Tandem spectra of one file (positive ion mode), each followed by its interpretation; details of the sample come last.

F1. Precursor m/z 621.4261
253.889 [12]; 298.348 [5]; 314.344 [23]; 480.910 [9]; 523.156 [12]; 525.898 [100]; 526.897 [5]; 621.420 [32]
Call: Ion formula probably C30H62NaO11+. Another ion of the same compound would help confirm this. Much of the strong signal is not assigned to this ion. Retention time: 812 s.

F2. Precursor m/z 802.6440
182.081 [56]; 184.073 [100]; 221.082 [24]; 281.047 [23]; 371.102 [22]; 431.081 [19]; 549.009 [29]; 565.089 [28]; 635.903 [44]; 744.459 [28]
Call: Ion C45H89NO8P+, likely [M+H]+ of C45H88NO8P; structure open. This scan alone may not settle the call. (p = 0.91). Retention time: 413 s.
Peak assignments: 182.081 = C9H12NO3+; 184.073 = C5H15NO4P+; 221.082 = C12H13O4+

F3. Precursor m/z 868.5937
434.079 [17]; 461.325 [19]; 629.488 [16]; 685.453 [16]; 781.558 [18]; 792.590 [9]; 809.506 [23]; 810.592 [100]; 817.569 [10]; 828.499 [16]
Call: Ion formula probably C46H83N3O10P+. Another ion of the same compound would help confirm this. Retention time: 382 s.

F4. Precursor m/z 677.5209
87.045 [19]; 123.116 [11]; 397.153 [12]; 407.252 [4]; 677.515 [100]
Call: Ion formula probably C42H70NaO5+. Another ion of the same compound would help confirm this. Retention time: 407 s.

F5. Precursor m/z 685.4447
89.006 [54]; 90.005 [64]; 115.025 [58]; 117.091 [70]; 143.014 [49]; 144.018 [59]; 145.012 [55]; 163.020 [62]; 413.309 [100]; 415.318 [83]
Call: Ion formula probably C42H63NaO4P+. Another ion of the same compound would help confirm this. Retention time: 750 s.

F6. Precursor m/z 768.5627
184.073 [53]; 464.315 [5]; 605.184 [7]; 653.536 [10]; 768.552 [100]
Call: Ion C43H79NO8P+, likely [M+H]+ of C43H78NO8P; structure open. (p = 0.82). Retention time: 361 s.
Peak assignments: 184.073 = C5H15NO4P+; 464.315 = C23H47NO6P+; 768.552 = C43H79NO8P+ precursor

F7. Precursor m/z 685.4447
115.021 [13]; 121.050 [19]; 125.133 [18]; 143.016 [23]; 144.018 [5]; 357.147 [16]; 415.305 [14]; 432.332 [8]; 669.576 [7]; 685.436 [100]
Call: Ion formula probably C42H63NaO4P+. Another ion of the same compound would help confirm this. Retention time: 766 s.

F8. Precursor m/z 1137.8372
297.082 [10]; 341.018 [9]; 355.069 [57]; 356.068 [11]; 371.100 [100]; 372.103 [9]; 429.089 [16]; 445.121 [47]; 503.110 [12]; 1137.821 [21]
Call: Reads as siloxane background ion. (p = 0.95). Retention time: 461 s.

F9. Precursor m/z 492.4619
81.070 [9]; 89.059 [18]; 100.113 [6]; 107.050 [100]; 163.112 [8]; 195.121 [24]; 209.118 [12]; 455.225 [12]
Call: Small ions: 107.050 C7H7O+, 100.113 C6H14N+, 89.059 C4H9O2+, 81.070 C6H9+. Possible markers: 89.059 (polyethylene glycol unit). Formula: undetermined. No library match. Retention time: 670 s.

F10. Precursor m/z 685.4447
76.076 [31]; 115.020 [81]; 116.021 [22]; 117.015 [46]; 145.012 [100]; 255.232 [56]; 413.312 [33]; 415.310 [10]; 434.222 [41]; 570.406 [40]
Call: Ion formula probably C42H63NaO4P+. Another ion of the same compound would help confirm this. Retention time: 749 s.

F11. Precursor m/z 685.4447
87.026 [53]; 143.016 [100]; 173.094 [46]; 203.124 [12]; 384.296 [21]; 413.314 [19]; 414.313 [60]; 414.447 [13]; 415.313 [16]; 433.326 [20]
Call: Ion formula probably C42H63NaO4P+. Another ion of the same compound would help confirm this. Retention time: 732 s.

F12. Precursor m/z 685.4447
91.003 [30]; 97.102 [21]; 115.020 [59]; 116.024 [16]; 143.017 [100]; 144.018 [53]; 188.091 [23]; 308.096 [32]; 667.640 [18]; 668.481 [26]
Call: Ion formula probably C42H63NaO4P+. Another ion of the same compound would help confirm this. Retention time: 663 s.

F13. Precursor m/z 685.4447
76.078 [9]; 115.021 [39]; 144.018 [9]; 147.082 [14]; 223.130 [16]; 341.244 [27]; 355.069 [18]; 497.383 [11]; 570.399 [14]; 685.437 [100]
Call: Ion formula probably C42H63NaO4P+. Another ion of the same compound would help confirm this. Retention time: 568 s.

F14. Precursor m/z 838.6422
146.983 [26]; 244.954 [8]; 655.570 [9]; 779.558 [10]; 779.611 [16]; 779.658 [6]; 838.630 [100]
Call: Tentatively the lipid PC 38:1 (C46H90NO8P, [M+Na]+). This scan alone may not settle the call. (p = 0.67). Retention time: 417 s.
Peak assignments: 146.983 = C4H4O4P+; 779.558 = C43H81NaO8P+; 838.630 = C46H90NNaO8P+ precursor

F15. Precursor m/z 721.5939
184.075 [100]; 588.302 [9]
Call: Tentatively the lipid SM 34:0;O3 (C39H81N2O7P, [M+H]+). This scan alone may not settle the call. (p = 0.69). Retention time: 362 s.
Peak assignments: 184.075 = C12H10NO+

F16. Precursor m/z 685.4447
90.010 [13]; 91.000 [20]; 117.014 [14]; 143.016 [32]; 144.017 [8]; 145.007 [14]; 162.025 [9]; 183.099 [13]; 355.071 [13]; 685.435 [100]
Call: Ion formula probably C42H63NaO4P+. Another ion of the same compound would help confirm this. Retention time: 680 s.

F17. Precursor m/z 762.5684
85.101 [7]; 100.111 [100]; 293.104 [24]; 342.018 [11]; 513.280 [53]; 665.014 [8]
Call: Small ions: 100.111 C6H14N+, 85.101 C6H13+. Formula: undetermined. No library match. Retention time: 618 s.

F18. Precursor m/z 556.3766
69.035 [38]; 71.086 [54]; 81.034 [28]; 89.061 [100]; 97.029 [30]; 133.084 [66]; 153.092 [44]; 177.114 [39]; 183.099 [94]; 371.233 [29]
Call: Small ions: 97.029 C5H5O2+, 81.034 C5H5O+, 71.086 C5H11+. Formula: undetermined. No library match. Retention time: 652 s.

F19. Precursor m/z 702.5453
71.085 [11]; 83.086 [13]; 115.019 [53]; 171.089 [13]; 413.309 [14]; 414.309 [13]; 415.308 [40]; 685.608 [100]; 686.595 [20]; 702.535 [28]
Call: Small ions: 83.086 C6H11+, 71.085 C5H11+. Formula: undetermined. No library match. Retention time: 508 s.

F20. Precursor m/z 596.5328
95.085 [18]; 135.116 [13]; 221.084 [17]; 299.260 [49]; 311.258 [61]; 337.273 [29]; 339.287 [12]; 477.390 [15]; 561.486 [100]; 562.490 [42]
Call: Ion formula probably C36H70NO5+. (p = 0.53). Retention time: 398 s.
Peak assignments: 95.085 = C7H11+; 135.116 = C10H15+; 299.260 = C21H33N+•; 311.258 = C19H35O3+; 337.273 = C21H37O3+; 561.486 = C36H65O4+

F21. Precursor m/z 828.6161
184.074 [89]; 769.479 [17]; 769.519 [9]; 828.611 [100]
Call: Ion C46H87NO9P+, likely [M+H]+ of C46H86NO9P; structure open. (p = 0.82). Retention time: 391 s.
Peak assignments: 184.074 = C5H15NO4P+; 828.611 = C46H87NO9P+ precursor

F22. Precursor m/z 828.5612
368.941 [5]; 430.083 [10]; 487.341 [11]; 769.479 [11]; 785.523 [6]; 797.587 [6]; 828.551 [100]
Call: Ion formula probably C48H79NO8P+. This scan alone may not settle the call. Retention time: 399 s.

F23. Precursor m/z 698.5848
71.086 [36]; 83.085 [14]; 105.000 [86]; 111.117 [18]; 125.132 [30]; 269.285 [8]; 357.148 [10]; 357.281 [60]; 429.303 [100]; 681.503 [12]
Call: Small ions: 125.132 C9H17+, 111.117 C8H15+, 83.085 C6H11+, 71.086 C5H11+. Formula: undetermined. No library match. Retention time: 658 s.

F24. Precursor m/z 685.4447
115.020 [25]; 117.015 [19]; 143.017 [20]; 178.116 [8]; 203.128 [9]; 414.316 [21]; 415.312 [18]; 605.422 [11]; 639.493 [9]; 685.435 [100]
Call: Ion formula probably C42H63NaO4P+. Another ion of the same compound would help confirm this. Retention time: 568 s.

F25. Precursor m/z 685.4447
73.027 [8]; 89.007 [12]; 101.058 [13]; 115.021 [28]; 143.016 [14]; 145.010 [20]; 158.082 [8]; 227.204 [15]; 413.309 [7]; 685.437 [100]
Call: Ion formula probably C42H63NaO4P+. Another ion of the same compound would help confirm this. Retention time: 700 s.

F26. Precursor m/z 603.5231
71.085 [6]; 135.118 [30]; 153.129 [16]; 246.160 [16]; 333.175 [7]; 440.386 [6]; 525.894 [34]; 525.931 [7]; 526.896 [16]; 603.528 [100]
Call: Small ions: 135.118 C10H15+, 71.085 C5H11+. Formula: undetermined. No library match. Retention time: 416 s.

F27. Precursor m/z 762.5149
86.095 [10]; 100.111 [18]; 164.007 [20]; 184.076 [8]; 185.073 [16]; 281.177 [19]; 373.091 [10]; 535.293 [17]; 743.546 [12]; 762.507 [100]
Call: Ion formula probably C41H74NNaO8P+. Retention time: 381 s.
Peak assignments: 100.111 = C6H14N+; 164.007 = C6H5NaO4+•; 184.076 = C12H10NO+; 281.177 = C19H23NO+•; 762.507 = C41H74NNaO8P+ precursor

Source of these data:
MS platform: 6560 Q-TOF LC/MS
Study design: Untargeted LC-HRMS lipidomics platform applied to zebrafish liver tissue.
This injection: run type: pooled QC
Data set: Lipidomics of zebrafish liver tissues
